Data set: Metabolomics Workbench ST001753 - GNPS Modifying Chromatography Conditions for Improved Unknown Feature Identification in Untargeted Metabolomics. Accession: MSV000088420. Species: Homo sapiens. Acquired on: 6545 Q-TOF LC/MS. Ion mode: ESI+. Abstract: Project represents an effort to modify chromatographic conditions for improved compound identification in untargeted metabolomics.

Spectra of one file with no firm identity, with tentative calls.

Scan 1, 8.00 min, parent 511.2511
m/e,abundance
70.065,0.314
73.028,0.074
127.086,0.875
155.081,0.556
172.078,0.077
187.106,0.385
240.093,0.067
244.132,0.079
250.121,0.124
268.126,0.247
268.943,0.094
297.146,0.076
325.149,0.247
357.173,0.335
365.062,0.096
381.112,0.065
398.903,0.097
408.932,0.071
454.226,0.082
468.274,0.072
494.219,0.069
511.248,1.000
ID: Tentatively CC(NC(=O)C1CCCN1C(=O)CNC(=O)C1CC(O)CN1C(=O)C1CCCN1C(=O)CN)C(=O)O or a related isomer (C22H34N6O8, [M+H]+). Class: Polypeptides.
Ranked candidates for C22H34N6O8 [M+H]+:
CC(NC(=O)C1CCCN1C(=O)CNC(=O)C1CC(O)CN1C(=O)C1CCCN1C(=O)CN)C(=O)O (59%)
other (41%)

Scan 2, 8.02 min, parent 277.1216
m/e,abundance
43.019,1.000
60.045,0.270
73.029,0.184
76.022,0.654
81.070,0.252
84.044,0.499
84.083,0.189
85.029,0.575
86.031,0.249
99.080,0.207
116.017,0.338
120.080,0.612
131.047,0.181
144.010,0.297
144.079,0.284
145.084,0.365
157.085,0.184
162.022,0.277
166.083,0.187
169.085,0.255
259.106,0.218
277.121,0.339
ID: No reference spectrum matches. Formula: undetermined. By mass alone: 99.080 C6H11O+, 84.044 C4H6NO+, 81.070 C6H9+. Often a marker: 84.044 (glutamate or glutamine fragment); isomers are possible.

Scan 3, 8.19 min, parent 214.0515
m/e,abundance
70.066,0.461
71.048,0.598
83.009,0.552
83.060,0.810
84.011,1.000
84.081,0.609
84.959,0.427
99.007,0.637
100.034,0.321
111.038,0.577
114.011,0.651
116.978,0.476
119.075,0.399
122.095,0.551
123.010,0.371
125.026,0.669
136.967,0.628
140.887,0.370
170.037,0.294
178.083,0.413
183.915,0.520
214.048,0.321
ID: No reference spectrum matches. Formula: undetermined. By mass alone: 99.007 C4H3O3+, 84.081 C5H10N+. Often a marker: 84.081 (lysine or pipecolate immonium); isomers are possible.

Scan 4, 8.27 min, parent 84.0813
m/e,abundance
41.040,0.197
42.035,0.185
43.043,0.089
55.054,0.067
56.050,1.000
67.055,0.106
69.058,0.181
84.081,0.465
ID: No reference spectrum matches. Formula: undetermined. Losses from the precursor: NH3 to 67.055, C2H4 to 56.050, C3H6 to 42.035. By mass alone: 55.054 C4H7+.

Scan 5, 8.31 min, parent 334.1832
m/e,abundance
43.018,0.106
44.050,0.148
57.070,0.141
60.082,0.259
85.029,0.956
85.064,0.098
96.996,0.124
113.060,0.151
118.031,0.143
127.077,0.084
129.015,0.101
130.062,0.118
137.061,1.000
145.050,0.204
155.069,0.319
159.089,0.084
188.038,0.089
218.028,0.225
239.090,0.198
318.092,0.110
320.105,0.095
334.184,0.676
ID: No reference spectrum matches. Formula: undetermined. By mass alone: 57.070 C4H9+, 43.018 C2H3O+.

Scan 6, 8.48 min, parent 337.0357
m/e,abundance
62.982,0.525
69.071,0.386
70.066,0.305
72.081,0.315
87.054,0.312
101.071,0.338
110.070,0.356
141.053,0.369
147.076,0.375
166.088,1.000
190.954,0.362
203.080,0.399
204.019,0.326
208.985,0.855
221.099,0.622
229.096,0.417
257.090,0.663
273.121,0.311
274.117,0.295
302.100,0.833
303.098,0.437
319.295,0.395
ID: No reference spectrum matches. Formula: undetermined. By mass alone: 101.071 C4H9N2O+, 72.081 C4H10N+.

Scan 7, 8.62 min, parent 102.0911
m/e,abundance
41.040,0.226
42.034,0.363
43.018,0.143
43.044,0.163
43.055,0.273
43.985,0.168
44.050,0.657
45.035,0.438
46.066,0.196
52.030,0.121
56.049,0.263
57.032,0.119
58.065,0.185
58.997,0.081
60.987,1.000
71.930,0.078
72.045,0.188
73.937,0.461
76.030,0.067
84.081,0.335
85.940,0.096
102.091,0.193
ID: Fragments: 84.081 C5H10N+, 58.065 C3H8N+, 56.049 C3H6N+, 44.050 C2H6N+, 43.055 C3H7+, 42.034 C2H4N+. Tentative composition C5H12NO+.

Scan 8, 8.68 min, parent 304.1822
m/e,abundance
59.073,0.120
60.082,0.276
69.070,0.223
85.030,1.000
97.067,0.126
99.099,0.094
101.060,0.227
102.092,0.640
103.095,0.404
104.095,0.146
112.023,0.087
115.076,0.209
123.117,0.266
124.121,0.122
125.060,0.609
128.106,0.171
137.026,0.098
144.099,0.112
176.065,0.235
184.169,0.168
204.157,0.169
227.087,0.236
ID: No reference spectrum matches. Formula: undetermined. By mass alone: 123.117 C9H15+, 69.070 C5H9+.

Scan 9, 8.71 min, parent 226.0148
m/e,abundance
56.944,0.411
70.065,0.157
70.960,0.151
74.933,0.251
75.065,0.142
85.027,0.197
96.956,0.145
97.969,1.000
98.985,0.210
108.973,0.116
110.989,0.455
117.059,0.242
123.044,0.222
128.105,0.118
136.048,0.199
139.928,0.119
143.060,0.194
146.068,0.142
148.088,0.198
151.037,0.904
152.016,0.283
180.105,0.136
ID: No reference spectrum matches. Formula: undetermined. By mass alone: 123.044 C7H7O2+.

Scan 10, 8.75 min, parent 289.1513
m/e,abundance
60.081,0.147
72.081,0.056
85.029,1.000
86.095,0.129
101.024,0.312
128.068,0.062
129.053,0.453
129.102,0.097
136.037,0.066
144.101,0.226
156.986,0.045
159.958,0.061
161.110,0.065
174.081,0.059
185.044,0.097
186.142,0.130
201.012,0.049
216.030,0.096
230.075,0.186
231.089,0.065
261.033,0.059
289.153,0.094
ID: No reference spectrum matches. Formula: undetermined. By mass alone: 129.102 C6H13N2O+, 85.029 C4H5O2+, 60.081 C3H10N+. Often a marker: 85.029 (the acylcarnitine marker); isomers are possible.

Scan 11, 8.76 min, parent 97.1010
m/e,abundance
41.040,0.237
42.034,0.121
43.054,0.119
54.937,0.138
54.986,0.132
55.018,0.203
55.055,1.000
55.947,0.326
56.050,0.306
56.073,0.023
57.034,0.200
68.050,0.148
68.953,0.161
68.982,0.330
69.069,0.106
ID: Tentative composition C7H13+. This spectrum alone may not be enough to confirm it. Some main peaks are unassigned, so the spectrum may be mixed.

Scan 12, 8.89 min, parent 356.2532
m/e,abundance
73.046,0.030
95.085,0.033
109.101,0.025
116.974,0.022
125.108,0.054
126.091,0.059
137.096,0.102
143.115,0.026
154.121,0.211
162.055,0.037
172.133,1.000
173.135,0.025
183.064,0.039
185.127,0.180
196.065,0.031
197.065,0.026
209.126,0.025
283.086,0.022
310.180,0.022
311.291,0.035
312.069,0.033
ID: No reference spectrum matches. Formula: undetermined. By mass alone: 172.133 C9H18NO2+, 137.096 C9H13O+, 126.091 C7H12NO+.

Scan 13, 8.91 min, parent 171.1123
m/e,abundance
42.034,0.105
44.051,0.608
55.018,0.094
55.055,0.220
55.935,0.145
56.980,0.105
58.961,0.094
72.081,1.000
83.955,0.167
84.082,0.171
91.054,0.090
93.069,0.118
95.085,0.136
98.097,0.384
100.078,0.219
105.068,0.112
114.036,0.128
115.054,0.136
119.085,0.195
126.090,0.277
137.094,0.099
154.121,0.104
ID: Fragment formulas: 98.097 C6H12N+, 72.081 C4H10N+. Tentative composition C8H15N2O2+.

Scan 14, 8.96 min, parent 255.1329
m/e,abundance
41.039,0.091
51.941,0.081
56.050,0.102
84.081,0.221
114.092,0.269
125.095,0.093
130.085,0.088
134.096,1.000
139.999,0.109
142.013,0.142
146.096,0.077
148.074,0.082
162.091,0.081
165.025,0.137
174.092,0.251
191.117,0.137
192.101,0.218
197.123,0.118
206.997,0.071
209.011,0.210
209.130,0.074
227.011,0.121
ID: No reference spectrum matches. Formula: undetermined. Losses from the precursor: CH2O2 + H2O to 191.117. By mass alone: 142.013 C5H4NO4+, 134.096 C9H12N+, 84.081 C5H10N+, 41.039 C3H5+. Often a marker: 84.081 (lysine or pipecolate immonium); isomers are possible.

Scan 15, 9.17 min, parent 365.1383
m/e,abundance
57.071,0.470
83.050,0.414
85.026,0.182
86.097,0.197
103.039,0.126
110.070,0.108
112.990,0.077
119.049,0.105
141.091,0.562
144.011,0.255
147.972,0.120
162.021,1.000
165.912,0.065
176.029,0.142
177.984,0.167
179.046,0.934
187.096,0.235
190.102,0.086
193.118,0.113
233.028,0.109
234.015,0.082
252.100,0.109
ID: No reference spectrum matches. Formula: undetermined. By mass alone: 141.091 C8H13O2+, 103.039 C4H7O3+, 86.097 C5H12N+. Often a marker: 86.097 (leucine or isoleucine immonium); isomers are possible.

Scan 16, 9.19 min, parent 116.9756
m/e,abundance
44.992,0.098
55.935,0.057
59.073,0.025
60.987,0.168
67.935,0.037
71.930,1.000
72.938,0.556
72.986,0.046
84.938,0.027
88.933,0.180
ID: Likely inorganic or metal-containing ion.

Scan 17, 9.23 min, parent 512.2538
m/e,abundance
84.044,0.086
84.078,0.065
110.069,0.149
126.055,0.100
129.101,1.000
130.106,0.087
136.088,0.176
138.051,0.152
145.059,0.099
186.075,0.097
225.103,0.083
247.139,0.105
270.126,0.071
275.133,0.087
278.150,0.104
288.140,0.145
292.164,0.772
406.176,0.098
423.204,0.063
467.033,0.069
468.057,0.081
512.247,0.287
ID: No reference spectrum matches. Formula: undetermined. By mass alone: 126.055 C6H8NO2+, 84.044 C4H6NO+.

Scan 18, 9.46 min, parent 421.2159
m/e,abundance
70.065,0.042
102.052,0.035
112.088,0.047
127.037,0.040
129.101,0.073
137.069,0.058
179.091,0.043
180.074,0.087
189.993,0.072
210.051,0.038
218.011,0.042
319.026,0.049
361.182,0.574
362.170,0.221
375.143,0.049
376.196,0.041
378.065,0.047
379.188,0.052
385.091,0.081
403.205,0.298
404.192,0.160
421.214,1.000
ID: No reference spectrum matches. Formula: undetermined. Losses from the precursor: H2O to 403.205. By mass alone: 70.065 C4H8N+.

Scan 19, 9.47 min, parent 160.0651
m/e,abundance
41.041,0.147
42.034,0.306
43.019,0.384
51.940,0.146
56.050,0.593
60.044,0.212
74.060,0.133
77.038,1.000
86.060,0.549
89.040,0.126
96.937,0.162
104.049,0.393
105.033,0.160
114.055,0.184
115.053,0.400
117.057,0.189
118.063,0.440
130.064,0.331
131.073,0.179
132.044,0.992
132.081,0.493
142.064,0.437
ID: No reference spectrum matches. Formula: undetermined. By mass alone: 86.060 C4H8NO+.

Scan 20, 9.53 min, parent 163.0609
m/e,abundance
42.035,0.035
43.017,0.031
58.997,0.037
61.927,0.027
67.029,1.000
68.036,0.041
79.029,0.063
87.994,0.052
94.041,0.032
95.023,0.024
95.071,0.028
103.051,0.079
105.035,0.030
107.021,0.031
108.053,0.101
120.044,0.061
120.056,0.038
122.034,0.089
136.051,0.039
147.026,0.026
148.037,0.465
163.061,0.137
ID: The ion is C7H7N4O+.
Ranked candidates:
Theobromine, Cn1cnc2c1c(=O)[nH]c(=O)n2C as [M+H-H2O]+ (30%)
1,3-dimethyl-2-oxoimidazole-4,5-dicarbonitrile, Cn1c(C#N)c(C#N)n(C)c1=O as [M+H]+ (5%)
1-methylpteridin-4-one, Cn1cnc(=O)c2nccnc21 as [M+H]+ (4%)
other (61%)

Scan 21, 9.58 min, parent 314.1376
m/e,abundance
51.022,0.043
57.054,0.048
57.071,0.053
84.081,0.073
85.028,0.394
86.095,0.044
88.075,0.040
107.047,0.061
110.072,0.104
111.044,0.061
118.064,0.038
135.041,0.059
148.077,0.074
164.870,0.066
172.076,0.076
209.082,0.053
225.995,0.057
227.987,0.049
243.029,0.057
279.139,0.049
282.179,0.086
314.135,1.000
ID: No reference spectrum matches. Formula: undetermined. By mass alone: 111.044 C6H7O2+, 110.072 C5H8N3+, 88.075 C4H10NO+, 85.028 C4H5O2+, 84.081 C5H10N+. Often a marker: 110.072 (histidine immonium), 84.081 (lysine or pipecolate immonium); isomers are possible.

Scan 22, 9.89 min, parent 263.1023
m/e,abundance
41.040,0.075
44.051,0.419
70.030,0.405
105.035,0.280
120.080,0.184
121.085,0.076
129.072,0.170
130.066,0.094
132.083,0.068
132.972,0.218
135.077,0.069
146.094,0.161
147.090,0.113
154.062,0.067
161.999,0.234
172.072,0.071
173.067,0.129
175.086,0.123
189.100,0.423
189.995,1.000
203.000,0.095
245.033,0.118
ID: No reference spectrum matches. Formula: undetermined. By mass alone: 120.080 C8H10N+. Often a marker: 120.080 (phenylalanine immonium); isomers are possible.
